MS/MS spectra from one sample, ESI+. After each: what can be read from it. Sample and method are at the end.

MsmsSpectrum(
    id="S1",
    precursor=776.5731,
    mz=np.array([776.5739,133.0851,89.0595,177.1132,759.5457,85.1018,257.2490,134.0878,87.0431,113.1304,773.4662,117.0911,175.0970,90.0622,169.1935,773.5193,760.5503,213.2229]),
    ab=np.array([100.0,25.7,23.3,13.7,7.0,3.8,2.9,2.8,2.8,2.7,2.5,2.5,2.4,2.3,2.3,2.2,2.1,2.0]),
    assignment=["C38H82NO14+ precursor","C6H13O3+","C4H9O2+","","C38H79O14+ loss of NH3","C6H13+","","","C4H7O2+","","","C6H13O2+","C8H15O4+","","","","",""]
)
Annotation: Tentatively CCCCCCCCCCCCOCCOCCOCCOCCOCCOCCOCCOCCOCCOCCOCCOCCOCCO or a related isomer (C38H78O14, [M+NH4]+). This scan alone may not settle the call. Retention 391 s.
Ranked candidates for C38H78O14 [M+NH4]+: CCCCCCCCCCCCOCCOCCOCCOCCOCCOCCOCCOCCOCCOCCOCCOCCOCCO, p=0.62; none of these, p=0.38

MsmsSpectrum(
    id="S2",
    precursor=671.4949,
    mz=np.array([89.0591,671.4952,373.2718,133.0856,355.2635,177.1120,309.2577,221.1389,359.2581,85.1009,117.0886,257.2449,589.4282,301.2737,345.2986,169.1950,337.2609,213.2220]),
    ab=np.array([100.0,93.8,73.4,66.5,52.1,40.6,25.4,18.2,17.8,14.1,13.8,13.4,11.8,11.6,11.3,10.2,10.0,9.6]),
    assignment=["C4H9O2+","C34H71O12+ precursor","","C6H13O3+","","C8H17O4+","C23H33+","","C23H35O3+","C6H13+","","","C32H61O9+ loss of C2H10O3","C18H37O3+","C20H41O4+","C12H25+","",""]
)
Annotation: Tentatively CCCCCCCCCCCCOCCOCCOCCOCCOCCOCCOCCOCCOCCOCCOCCO or a related isomer (C34H70O12, [M+H]+). Likely class: Organooxygen compounds. Retention 392 s.
Ranked candidates for C34H70O12 [M+H]+: CCCCCCCCCCCCOCCOCCOCCOCCOCCOCCOCCOCCOCCOCCOCCO, p=0.35; none of these, p=0.65

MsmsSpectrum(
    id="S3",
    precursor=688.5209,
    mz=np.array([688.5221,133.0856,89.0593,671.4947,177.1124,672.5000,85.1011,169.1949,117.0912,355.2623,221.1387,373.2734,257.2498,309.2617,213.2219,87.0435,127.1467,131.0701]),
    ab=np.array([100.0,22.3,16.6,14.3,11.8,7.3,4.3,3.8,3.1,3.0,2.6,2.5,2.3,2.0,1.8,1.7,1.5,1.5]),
    assignment=["C34H74NO12+ precursor","C6H13O3+","C4H9O2+","","C8H17O4+","","C6H13+","C12H25+","C6H13O2+","C24H35O2+","C10H21O5+","C24H37O3+","","","","C4H7O2+","","C6H11O3+"]
)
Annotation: Likely formula C34H70O12 ([M+NH4]+, ion C34H74NO12+). Likely class: Organooxygen compounds. Retention 393 s.
Ranked candidates for C34H70O12 [M+NH4]+: CCCCCCCCCCCCOCCOCCOCCOCCOCCOCCOCCOCCOCCOCCOCCO, p=0.48; none of these, p=0.52

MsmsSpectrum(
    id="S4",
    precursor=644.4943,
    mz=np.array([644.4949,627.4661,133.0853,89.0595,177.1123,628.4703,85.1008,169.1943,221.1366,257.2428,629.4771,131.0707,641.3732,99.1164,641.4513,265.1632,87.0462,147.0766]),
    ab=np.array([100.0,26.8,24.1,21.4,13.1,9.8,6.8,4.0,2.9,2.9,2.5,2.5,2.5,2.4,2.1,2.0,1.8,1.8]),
    assignment=["C32H70NO11+ precursor","C32H67O11+ loss of NH3","C6H13O3+","C4H9O2+","C8H17O4+","","C6H13+","C12H25+","","","","C6H11O3+","","C7H15+","","C12H25O6+","",""]
)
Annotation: Tentatively CCCCCCCCCCCCOCCOCCOCCOCCOCCOCCOCCOCCOCCOCCO or a related isomer (C32H66O11, [M+NH4]+). Likely class: Organooxygen compounds. Retention 394 s.
Ranked candidates for C32H66O11 [M+NH4]+: CCCCCCCCCCCCOCCOCCOCCOCCOCCOCCOCCOCCOCCOCCO, p=0.51; none of these, p=0.49

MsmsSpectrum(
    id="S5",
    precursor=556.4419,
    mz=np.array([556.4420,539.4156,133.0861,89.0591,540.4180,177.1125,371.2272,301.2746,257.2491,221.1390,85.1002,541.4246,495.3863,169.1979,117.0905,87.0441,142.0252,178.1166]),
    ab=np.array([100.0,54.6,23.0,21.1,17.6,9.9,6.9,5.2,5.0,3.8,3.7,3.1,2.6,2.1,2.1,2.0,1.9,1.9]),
    assignment=["C28H62NO9+ precursor","C28H59O9+ loss of NH3","C6H13O3+","C4H9O2+","","C8H17O4+","C16H35O9+","","","","C6H13+","","C26H55O8+ loss of C2H7NO","","","","",""]
)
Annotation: Tentatively Octaethylene glycol monododecyl ether, CCCCCCCCCCCCOCCOCCOCCOCCOCCOCCOCCOCCO or a related isomer (C28H58O9, [M+NH4]+). Likely class: Organooxygen compounds. Retention 395 s.
Ranked candidates for C28H58O9 [M+NH4]+: Octaethylene glycol monododecyl ether, CCCCCCCCCCCCOCCOCCOCCOCCOCCOCCOCCOCCO, p=0.63; none of these, p=0.37

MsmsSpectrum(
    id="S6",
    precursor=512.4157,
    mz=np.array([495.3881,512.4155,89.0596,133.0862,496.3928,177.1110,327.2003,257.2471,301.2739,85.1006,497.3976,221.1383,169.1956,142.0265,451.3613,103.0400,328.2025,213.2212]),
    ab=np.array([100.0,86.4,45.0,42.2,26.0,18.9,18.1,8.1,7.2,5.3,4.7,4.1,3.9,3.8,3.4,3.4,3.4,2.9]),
    assignment=["C26H55O8+ loss of NH3","C26H58NO8+ precursor","C4H9O2+","C6H13O3+","","C8H17O4+","C14H31O8+","C16H33O2+","","C6H13+","","C10H21O5+","","","","","",""]
)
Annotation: Tentatively Dodecylheptaglycol, CCCCCCCCCCCCOCCOCCOCCOCCOCCOCCOCCO or a related isomer (C26H54O8, [M+NH4]+). Likely class: Organooxygen compounds. Retention 395 s.
Ranked candidates for C26H54O8 [M+NH4]+: Dodecylheptaglycol, CCCCCCCCCCCCOCCOCCOCCOCCOCCOCCOCCO, p=0.69; none of these, p=0.31

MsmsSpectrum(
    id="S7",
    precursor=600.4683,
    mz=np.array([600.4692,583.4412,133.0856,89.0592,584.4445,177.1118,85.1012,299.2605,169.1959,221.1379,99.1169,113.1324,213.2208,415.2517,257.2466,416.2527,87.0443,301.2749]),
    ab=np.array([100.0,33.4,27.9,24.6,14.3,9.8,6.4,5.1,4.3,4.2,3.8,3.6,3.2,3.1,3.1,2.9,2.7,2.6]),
    assignment=["C30H66NO10+ precursor","C30H63O10+ loss of NH3","C6H13O3+","C4H9O2+","","C8H17O4+","C6H13+","C21H33N+•","","C10H21O5+","C7H15+","C8H17+","C14H29O+","C18H39O10+","C16H33O2+","","C4H7O2+",""]
)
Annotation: Tentatively Polidocanol, CCCCCCCCCCCCOCCOCCOCCOCCOCCOCCOCCOCCOCCO or a related isomer (C30H62O10, [M+NH4]+). Likely class: Organooxygen compounds. Retention 395 s.
Ranked candidates for C30H62O10 [M+NH4]+: Polidocanol, CCCCCCCCCCCCOCCOCCOCCOCCOCCOCCOCCOCCOCCO, p=0.55; none of these, p=0.45

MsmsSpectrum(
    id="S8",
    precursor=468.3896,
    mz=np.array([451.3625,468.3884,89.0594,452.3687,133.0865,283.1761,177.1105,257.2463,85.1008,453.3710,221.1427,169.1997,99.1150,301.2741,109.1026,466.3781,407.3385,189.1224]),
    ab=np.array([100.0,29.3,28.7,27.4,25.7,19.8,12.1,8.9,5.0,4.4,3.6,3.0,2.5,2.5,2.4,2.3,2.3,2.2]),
    assignment=["C24H51O7+ loss of NH3","C24H54NO7+ precursor","","","","","","C16H33O2+","C6H13+","","","","","","","","",""]
)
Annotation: Likely formula C24H50O7 ([M+NH4]+, ion C24H54NO7+). This scan alone may not settle the call. Retention 396 s.
Ranked candidates for C24H50O7 [M+NH4]+: Hexaethylene glycol monododecyl ether, CCCCCCCCCCCCOCCOCCOCCOCCOCCOCCO, p=0.27; none of these, p=0.73

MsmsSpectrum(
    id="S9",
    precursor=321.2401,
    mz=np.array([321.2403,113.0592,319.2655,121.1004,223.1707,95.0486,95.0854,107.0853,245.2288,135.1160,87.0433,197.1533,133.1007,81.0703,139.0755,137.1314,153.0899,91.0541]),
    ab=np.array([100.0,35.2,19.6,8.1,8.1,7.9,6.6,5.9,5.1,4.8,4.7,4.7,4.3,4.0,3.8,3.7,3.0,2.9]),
    assignment=["C18H34NaO3+ precursor","C6H9O2+","","C9H13+","","C6H7O+","C7H11+","C8H11+","","C10H15+","C4H7O2+","C12H21O2+","C10H13+","C6H9+","C8H11O2+","C10H17+","C9H13O2+","C7H7+"]
)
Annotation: Tentative composition C18H34NaO3+. Retention 396 s.
Ranked candidates for C18H34O3 [M+Na]+: FA 18:1+1O, CCCCCCCCC1OC1CCCCCCCC(=O)O, p=0.06; none of these, p=0.94

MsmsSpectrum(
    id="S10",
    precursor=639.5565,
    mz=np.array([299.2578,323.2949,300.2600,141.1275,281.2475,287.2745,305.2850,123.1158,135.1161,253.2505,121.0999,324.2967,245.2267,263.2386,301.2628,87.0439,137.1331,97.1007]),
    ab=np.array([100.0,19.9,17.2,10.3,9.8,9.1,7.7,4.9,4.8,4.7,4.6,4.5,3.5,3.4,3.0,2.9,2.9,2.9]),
    assignment=["C18H35O3+","","","C9H17O+","C18H33O2+","","","C9H15+","C10H15+","","C9H13+","","","","","","",""]
)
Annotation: Tentative composition C39H75O6+. This scan alone may not settle the call. Retention 399 s.

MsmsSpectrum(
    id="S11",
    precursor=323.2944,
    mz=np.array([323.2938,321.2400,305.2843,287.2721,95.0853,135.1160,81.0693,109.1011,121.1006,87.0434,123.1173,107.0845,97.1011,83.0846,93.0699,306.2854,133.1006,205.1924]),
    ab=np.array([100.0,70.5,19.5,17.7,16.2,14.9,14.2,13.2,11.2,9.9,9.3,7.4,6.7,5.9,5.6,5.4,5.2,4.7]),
    assignment=["C21H39O2+ precursor","","","C21H35+ loss of 2 H2O","C7H11+","C10H15+","C6H9+","C8H13+","C9H13+","C4H7O2+","C9H15+","C8H11+","C7H13+","C6H11+","C7H9+","","C10H13+",""]
)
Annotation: Ion formula C21H39O2+; adduct and structure open. This scan alone may not settle the call. Retention 399 s.

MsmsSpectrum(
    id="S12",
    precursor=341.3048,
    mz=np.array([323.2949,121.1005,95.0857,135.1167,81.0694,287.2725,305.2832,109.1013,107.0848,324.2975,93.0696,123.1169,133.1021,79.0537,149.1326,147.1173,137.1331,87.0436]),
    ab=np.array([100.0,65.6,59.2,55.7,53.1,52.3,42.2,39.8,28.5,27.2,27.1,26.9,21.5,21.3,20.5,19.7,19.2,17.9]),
    assignment=["","C9H13+","C7H11+","C10H15+","C6H9+","C21H35+ loss of 3 H2O","C21H37O+ loss of 2 H2O","C8H13+","C8H11+","","C7H9+","C9H15+","","C6H7+","C11H17+","C11H15+","C10H17+","C4H7O2+"]
)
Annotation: Ion formula C21H41O3+; adduct and structure open. Retention 399 s.

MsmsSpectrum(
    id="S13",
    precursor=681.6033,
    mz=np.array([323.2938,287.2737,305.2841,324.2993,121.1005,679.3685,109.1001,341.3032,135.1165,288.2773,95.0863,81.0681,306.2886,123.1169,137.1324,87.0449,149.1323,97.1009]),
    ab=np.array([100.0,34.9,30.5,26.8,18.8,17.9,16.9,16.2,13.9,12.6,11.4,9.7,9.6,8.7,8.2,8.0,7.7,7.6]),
    assignment=["C21H39O2+","","C21H37O+","","C9H13+","","C8H13+","C21H41O3+","C10H15+","","","","","C9H15+","C10H17+","","C11H17+","C7H13+"]
)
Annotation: Tentative composition C42H81O6+. Retention 399 s.

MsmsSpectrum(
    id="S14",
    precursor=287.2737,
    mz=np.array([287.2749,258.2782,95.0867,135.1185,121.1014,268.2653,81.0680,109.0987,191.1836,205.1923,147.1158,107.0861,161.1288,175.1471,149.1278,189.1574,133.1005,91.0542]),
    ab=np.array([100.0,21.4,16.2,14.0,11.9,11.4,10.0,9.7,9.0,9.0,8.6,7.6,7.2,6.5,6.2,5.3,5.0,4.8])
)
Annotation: Fragments with one fitting formula: 133.1005 C10H13+, 121.1014 C9H13+, 91.0542 C7H7+. Often a marker: 91.0542 (benzyl or tropylium); isomers are possible. Retention 400 s.

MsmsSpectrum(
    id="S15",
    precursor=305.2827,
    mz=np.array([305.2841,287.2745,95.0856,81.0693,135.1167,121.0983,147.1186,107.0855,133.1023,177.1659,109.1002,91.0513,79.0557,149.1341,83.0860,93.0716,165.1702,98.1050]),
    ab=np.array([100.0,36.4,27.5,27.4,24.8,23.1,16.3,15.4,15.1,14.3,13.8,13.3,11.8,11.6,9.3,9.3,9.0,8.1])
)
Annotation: Tentative composition C21H37O+. This scan alone may not settle the call. Retention 400 s.

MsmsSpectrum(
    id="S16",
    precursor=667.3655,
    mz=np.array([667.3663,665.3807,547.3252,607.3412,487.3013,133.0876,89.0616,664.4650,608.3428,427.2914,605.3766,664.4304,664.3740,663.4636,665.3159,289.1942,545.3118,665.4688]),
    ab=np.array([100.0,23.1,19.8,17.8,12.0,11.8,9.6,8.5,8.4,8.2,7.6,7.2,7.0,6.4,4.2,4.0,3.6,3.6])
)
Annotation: Mass differences fit C2H4O2 to 607.3412, C6H12O6 to 487.3013. Retention 400 s.

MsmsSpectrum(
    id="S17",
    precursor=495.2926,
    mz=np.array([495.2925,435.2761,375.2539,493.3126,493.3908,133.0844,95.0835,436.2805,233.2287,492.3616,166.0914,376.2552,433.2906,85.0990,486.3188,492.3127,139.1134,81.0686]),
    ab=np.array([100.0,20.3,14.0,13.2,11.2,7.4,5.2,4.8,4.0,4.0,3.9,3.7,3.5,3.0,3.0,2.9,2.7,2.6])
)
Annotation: Ion formula C25H44NaO8+; adduct and structure open. This scan alone may not settle the call. Retention 401 s.

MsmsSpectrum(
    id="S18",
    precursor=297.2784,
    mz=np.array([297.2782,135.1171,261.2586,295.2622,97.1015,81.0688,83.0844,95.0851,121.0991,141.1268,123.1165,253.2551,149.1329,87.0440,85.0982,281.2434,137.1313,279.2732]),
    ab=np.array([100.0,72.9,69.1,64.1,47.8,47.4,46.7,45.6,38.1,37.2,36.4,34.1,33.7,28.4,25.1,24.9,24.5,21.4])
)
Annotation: Ion formula C19H37O2+; adduct and structure open. Retention 402 s.

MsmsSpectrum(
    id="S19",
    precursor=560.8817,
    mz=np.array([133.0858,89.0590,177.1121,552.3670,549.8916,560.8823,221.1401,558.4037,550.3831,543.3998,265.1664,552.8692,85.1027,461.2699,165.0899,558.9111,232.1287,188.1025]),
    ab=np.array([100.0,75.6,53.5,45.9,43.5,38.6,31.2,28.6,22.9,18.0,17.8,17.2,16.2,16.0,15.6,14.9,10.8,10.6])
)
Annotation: Fragments with one fitting formula: 133.0858 C6H13O3+, 89.0590 C4H9O2+. Often a marker: 133.0858 (polyethylene glycol unit), 89.0590 (polyethylene glycol unit); isomers are possible. Retention 402 s.

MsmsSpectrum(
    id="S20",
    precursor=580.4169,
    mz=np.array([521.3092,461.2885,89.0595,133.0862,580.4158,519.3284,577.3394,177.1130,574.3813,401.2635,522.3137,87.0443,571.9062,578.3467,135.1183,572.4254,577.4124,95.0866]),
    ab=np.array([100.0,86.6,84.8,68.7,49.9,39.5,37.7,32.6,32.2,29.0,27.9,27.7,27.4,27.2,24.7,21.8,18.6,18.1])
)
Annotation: Fragments with one fitting formula: 89.0595 C4H9O2+, 87.0443 C4H7O2+. Often a marker: 89.0595 (polyethylene glycol unit); isomers are possible. Retention 402 s.

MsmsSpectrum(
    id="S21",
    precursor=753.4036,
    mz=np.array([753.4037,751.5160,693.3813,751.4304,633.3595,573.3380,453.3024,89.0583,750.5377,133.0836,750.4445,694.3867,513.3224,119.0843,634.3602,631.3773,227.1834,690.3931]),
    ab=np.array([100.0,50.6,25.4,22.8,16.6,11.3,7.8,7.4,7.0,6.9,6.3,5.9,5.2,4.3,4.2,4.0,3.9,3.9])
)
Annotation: Mass differences fit C2H4O2 to 693.3813, C6H12O6 to 573.3380. Retention 403 s.

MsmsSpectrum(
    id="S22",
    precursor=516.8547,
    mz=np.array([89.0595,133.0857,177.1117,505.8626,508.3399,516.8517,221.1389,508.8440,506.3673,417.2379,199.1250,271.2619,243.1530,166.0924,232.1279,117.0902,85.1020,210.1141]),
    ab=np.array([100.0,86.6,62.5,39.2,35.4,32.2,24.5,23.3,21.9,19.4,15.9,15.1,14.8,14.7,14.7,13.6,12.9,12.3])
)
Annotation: Fragments with one fitting formula: 133.0857 C6H13O3+, 117.0902 C6H13O2+, 89.0595 C4H9O2+. Often a marker: 133.0857 (polyethylene glycol unit), 89.0595 (polyethylene glycol unit); isomers are possible. Retention 404 s.

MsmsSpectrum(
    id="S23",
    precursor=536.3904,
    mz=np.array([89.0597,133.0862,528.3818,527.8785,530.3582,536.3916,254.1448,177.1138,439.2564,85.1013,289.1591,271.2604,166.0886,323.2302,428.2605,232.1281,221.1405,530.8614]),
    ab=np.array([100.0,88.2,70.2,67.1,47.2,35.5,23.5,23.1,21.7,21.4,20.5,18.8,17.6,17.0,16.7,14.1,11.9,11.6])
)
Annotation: Fragments with one fitting formula: 89.0597 C4H9O2+, 85.1013 C6H13+. Often a marker: 89.0597 (polyethylene glycol unit); isomers are possible. Retention 404 s.

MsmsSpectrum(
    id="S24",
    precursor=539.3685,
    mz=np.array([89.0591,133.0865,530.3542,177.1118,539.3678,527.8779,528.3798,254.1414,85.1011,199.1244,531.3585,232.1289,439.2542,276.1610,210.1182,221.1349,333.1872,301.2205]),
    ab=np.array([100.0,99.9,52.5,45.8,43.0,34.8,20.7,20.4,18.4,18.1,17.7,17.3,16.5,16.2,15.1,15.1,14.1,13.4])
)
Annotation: Fragments with one fitting formula: 89.0591 C4H9O2+, 85.1011 C6H13+. Often a marker: 89.0591 (polyethylene glycol unit); isomers are possible. Retention 404 s.

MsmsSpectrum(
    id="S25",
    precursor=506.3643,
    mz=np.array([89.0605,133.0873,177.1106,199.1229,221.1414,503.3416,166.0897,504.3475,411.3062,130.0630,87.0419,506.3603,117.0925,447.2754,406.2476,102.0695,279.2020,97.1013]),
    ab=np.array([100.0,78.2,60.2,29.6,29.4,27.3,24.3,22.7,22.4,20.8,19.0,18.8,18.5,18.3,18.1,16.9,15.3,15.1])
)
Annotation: Fragments with one fitting formula: 97.1013 C7H13+. Retention 404 s.

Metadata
Organism: Homo sapiens
Mass spectrometer: maXis
Study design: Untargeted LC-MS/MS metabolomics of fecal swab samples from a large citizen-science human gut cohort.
Material: feces
Extract: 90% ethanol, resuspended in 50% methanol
Project: AmericanGut3K dataset
Accession: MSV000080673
